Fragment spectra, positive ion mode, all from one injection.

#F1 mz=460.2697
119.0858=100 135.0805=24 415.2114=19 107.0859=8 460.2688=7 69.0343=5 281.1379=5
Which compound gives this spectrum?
Tentative formulas, best first: C26H38NO6+ (score 0.55, explains 85%). Under C26H38NO6+: fragments: 415.2114 C24H31O6+, 281.1379 C15H21O5+, 135.0805 C9H11O+, 119.0858 C9H11+, 107.0859 C8H11+, 69.0343 C4H5O+. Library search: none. Energy setting: 30.

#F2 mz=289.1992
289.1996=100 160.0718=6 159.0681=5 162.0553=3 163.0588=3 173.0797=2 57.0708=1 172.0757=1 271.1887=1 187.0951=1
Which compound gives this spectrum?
The ion is C18H26NO2+. The selected precursor is its M+1 isotope peak. Energy setting: 30.

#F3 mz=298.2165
298.2158=100[C20H28NO+ (precursor)] 159.0675=11[C10H9NO+•] 172.0752=9[C11H10NO+] 173.0835=1[C11H11NO+•] 160.0753=1[C10H10NO+] 186.0908=1[C12H12NO+]
Identity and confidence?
Tentatively CCCCCCCCC=CCc1cc(=O)c2ccccc2[nH]1 or a related isomer (C20H27NO, [M+H]+). Class: Quinolines and derivatives. Confidence 0.52. Energy setting: 30.
Structure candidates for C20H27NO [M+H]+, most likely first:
- CCCCCCCCC=CCc1cc(=O)c2ccccc2[nH]1: 0.52
- 2-[(E)-dec-1-enyl]-1-methylquinolin-4-one, CCCCCCCCC=Cc1cc(=O)c2ccccc2n1C: 0.06
- 2-octyl-1-prop-1-enylquinolin-4-one, CC=Cn1c(CCCCCCCC)cc(=O)c2ccccc21: 0.04
- something else: 0.38

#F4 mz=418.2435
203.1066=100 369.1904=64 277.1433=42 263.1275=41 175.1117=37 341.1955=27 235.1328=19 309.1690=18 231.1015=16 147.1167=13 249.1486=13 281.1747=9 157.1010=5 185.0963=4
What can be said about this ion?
C20H36NO8+; most likely C20H32O8 as [M+NH4]+. No structure assigned. Energy setting: 30.

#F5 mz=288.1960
288.1957=100[C18H26NO2+ (precursor)] 175.0628=5[C10H9NO2+•] 188.0702=1[C11H10NO2+]
Identity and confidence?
The ion is C18H26NO2+. Class: Quinolines and derivatives. Confidence 0.98. Energy setting: 30.

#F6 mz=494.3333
125.0964=100[C8H13O+] 153.1275=90[C10H17O+] 143.1068=80[C8H15O2+] 331.2478=76[C18H35O5+] 171.1380=75[C10H19O2+] 85.0292=62[C4H5O2+] 71.0500=49[C4H7O+] 97.1018=45[C7H13+] 135.1170=41[C10H15+] 313.2373=26[C18H33O4+] 189.1486=24[C10H21O3+] 161.1172=24[C8H17O3+] 83.0863=21[C6H11+] 129.0549=16[C6H9O3+] 69.0708=15[C5H9+] 107.0859=15[C8H11+] 97.0652=10[C6H9O+] 55.0551=9[C4H7+] 81.0706=8[C6H9+] 95.0862=7[C7H11+] 67.0552=7[C5H7+] 164.0913=7[C6H14NO4+]
Annotation?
Tentatively CCCCCCCCCC(CC(=O)O)OC(=O)CC(CCC)OC1OC(C)C(O)C(O)C1O or a related isomer (C24H44O9, [M+NH4]+). Confidence 0.51. Energy setting: 30.

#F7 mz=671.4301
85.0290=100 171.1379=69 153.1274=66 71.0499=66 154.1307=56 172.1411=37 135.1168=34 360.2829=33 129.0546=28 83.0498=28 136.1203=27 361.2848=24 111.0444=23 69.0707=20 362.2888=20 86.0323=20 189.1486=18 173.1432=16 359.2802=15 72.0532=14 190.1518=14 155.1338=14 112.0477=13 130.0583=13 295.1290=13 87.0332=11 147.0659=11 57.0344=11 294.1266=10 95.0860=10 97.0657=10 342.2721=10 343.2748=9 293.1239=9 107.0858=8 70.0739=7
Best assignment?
By mass alone: 171.1379 C10H19O2+, 153.1274 C10H17O+, 147.0659 C6H11O4+, 135.1168 C10H15+, 129.0546 C6H9O3+, 111.0444 C6H7O2+, 107.0858 C8H11+, 95.0860 C7H11+, 85.0290 C4H5O2+, 83.0498 C5H7O+. Tentative formulas, best first: C43H59O6+ (score 0.36, explains 54%). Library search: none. Energy setting: 30.

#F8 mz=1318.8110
359.2791=100[C20H39O5+] 153.1275=86[C10H17O+] 171.1380=68[C10H19O2+] 135.1169=40[C10H15+] 293.1230=27[C12H21O8+] 111.0444=20[C6H7O2+] 129.0548=19[C6H9O3+] 189.1486=17[C10H21O3+] 341.2688=13[C20H37O4+] 97.0653=11[C6H9O+] 153.0547=8[C8H9O3+] 107.0859=8[C8H11+] 95.0861=7[C7H11+] 239.0914=7[C12H15O5+] 93.0705=6[C7H9+] 147.0653=6[C6H11O4+] 275.1123=6[C12H19O7+] 111.1172=5[C8H15+] 257.1017=5[C12H17O6+] 171.0651=5[C8H11O4+]
Annotation?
Best ion formula, uncertain: C64H120NO26+. Confidence 0.58. Energy setting: 30.

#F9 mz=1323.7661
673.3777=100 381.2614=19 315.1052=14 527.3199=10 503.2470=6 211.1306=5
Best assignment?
The ion is C64H116NaO26+. Much of the strong signal is not assigned to this ion. Energy setting: 30.

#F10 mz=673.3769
673.3776=100[C32H58NaO13+ (precursor)] 381.2615=31[C20H38NaO5+] 315.1052=26[C12H20NaO8+] 527.3199=13[C26H48NaO9+] 211.1308=10[C10H20NaO3+] 503.2459=9[C22H40NaO11+] 169.0473=4[C6H10NaO4+] 357.1879=4 333.1143=3 85.0290=2[C4H5O2+]
Annotation?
Tentatively Rha-Rha-C10-C10, CCCCCCCC(CC(=O)O)OC(=O)CC(CCCCCCC)OC1OC(C)C(O)C(O)C1OC1OC(C)C(O)C(O)C1O or a related isomer (C32H58O13, [M+Na]+). Class: Fatty Acyls. Confidence 0.66. Energy setting: 30.
Structure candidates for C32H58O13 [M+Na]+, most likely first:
- Rha-Rha-C10-C10, CCCCCCCC(CC(=O)O)OC(=O)CC(CCCCCCC)OC1OC(C)C(O)C(O)C1OC1OC(C)C(O)C(O)C1O: 0.66
- CCCCCCCC(CC(=O)O)OC(=O)CC(CCCCCCC)OC1OC(C)C(O)C(OC2OC(C)C(O)C(O)C2O)C1O: 0.06
- CCCCCCCC(CC(=O)O)OC(=O)CC(CCCCCCC)OC1(OC2OC(C)C(O)C(O)C2O)COC(C)C(O)C1O: 0.05
- CCCCCC(C)C(CC(=O)O)OC(=O)CC(OC1OC(C)C(O)C(O)C1OC1OC(C)C(O)C(O)C1O)C(C)CCCCC: 0.04
- something else: 0.19

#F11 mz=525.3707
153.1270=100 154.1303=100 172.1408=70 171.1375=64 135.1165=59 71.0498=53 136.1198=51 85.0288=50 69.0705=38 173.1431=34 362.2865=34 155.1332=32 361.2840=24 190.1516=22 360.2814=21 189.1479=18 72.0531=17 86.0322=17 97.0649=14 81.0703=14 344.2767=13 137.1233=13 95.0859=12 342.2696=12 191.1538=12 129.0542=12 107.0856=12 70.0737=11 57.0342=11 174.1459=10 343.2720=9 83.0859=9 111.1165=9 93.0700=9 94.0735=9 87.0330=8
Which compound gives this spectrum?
By mass alone: 107.0856 C8H11+, 97.0649 C6H9O+, 95.0859 C7H11+, 93.0700 C7H9+, 85.0288 C4H5O2+, 83.0859 C6H11+, 81.0703 C6H9+, 71.0498 C4H7O+. Formula: undetermined. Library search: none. Energy setting: 30.

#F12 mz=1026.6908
153.1272=100[C10H17O+] 171.1377=88[C10H19O2+] 359.2785=52 135.1167=41[C10H15+] 85.0290=16[C4H5O2+] 71.0499=14[C4H7O+] 189.1482=14[C10H21O3+] 97.0652=9[C6H9O+] 107.0857=7[C8H11+] 341.2683=6[C20H37O4+] 129.0545=6[C6H9O3+] 81.0705=5[C6H9+] 95.0859=5[C7H11+] 93.0703=5[C7H9+]
Identity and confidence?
Tentatively Rha-C10-C10, CCCCCCCC(CC(=O)O)OC(=O)CC(CCCCCCC)OC1OC(C)C(O)C(O)C1O or a related isomer (C26H48O9, [2M+NH4]+). Another ion of the same compound would help confirm this. Confidence 0.69. Energy setting: 30.

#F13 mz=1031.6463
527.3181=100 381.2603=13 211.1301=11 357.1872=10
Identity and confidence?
The ion is C52H96NaO18+. Much of the strong signal is not assigned to this ion. Energy setting: 30.

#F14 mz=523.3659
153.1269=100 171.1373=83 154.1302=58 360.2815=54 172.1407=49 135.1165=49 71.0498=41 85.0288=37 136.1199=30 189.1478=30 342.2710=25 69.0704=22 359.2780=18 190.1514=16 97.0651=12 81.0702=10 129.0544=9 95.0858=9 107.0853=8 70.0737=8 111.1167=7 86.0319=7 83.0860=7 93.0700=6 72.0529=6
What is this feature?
[M+NH4]+ of C26H48O9; probably Rha-C10-C10, CCCCCCCC(CC(=O)O)OC(=O)CC(CCCCCCC)OC1OC(C)C(O)C(O)C1O or a near isomer. Class: Fatty Acyls. The selected precursor is its M+1 isotope peak. Confidence 0.84. Energy setting: 30.

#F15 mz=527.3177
527.3186=100[C26H48NaO9+ (precursor)] 211.1301=23[C10H20NaO3+] 381.2611=23[C20H38NaO5+] 357.1875=15 169.0472=4[C6H10NaO4+] 187.0579=2[C6H12NaO5+]
Best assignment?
[M+Na]+ of C26H48O9; probably Rha-C10-C10, CCCCCCCC(CC(=O)O)OC(=O)CC(CCCCCCC)OC1OC(C)C(O)C(O)C1O or a near isomer. Class: Fatty Acyls. Confidence 0.80. Energy setting: 30.
Structure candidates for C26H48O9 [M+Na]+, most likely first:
- Rha-C10-C10, CCCCCCCC(CC(=O)O)OC(=O)CC(CCCCCCC)OC1OC(C)C(O)C(O)C1O: 0.80
- something else: 0.20
